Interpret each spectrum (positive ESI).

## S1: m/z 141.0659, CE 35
strong (>30%): 141.0659 [precursor] 95.0854 123.0553 [C6H7N2O+ loss of H2O] 97.0396 [C4H5N2O+ loss of C2H4O] 113.0709 [C5H9N2O+ loss of CO] 67.0541 [C5H7+ loss of CH2N2O2] 81.0698
medium (5-30%): 95.0491 117.9661 85.0759 [C4H9N2+ loss of C2O2]
Assignment: The ion is C6H9N2O2+. The spectrum may be mixed. Retention 0.3 min.

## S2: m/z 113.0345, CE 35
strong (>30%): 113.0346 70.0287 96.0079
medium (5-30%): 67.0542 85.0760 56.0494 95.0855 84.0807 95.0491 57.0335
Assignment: Tentatively Uracil, O=c1cc[nH]c(=O)[nH]1 (C4H4N2O2, [M+H]+). The spectrum may be mixed. Retention 0.5 min.

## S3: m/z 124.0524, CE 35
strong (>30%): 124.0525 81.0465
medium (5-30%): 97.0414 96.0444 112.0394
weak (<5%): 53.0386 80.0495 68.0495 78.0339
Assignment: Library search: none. Formula: undetermined. Mass differences fit HCN to 97.0414, HNCO to 81.0465. Fragments with one fitting formula: 96.0444 C5H6NO+, 80.0495 C5H6N+, 68.0495 C4H6N+, 53.0386 C4H5+. Retention 0.5 min.

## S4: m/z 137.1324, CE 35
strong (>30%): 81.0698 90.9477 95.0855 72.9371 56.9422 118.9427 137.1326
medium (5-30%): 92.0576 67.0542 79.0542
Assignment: The ion is C10H17+. The spectrum may be mixed. Retention 0.5 min.

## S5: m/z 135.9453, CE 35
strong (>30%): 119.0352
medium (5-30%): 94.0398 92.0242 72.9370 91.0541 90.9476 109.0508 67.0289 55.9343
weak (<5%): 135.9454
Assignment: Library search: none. Formula: undetermined. The spectrum may be mixed. Retention 0.7 min.

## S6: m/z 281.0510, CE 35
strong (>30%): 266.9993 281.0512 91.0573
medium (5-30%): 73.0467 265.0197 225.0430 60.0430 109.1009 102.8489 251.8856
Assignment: Likely siloxane background ion. Retention 0.7 min.

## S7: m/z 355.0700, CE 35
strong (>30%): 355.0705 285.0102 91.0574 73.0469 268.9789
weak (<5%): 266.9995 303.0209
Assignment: Likely siloxane background ion. Retention 0.7 min.

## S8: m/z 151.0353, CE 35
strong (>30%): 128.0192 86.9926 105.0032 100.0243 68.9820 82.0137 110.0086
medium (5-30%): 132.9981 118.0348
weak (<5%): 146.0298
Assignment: Likely magnesium adduct ion: MgC5H7N2O2+. Retention 0.8 min.

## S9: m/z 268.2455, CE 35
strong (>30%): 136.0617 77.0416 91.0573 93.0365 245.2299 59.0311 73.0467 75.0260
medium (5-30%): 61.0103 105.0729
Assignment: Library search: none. Formula: undetermined. Retention 0.8 min.

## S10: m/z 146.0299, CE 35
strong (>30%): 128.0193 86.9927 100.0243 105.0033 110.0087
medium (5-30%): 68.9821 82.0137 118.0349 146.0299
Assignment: Likely magnesium adduct ion: MgC3H8NO4+. Retention 0.8 min.

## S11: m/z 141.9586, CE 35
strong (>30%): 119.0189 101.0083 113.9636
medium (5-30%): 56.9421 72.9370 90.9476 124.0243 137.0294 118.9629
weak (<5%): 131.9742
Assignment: Likely iron adduct ion: FeC3H4NO2+. Retention 0.8 min.

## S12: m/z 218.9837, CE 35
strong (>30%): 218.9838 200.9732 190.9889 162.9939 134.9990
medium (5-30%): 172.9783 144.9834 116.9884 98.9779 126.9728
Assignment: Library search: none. Formula: undetermined. Mass differences fit H2O to 200.9732, CO to 190.9889, CH2O2 to 172.9783, C2H2O3 to 144.9834. Retention 0.8 min.

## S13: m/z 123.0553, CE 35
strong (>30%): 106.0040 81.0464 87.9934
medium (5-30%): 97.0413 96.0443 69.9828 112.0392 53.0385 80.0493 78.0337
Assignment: Tentative composition C6H7N2O+. Some main peaks are unassigned, so the spectrum may be mixed. Retention 0.8 min.

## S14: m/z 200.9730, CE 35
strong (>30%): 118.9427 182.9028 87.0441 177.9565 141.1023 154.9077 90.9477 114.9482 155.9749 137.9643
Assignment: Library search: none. Formula: undetermined. Retention 0.8 min.

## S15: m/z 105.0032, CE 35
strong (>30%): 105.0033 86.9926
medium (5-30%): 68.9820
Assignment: Likely magnesium adduct ion: MgCH5O4+. Retention 0.8 min.

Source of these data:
Source: Homo sapiens
Instrument: Thermo Orbitrap Fusion Lumos Tribrid
Material: pre-infusion CD19 CAR-T cells
Clinical group: leukemia
Method: reversed-phase positive mode
Sample: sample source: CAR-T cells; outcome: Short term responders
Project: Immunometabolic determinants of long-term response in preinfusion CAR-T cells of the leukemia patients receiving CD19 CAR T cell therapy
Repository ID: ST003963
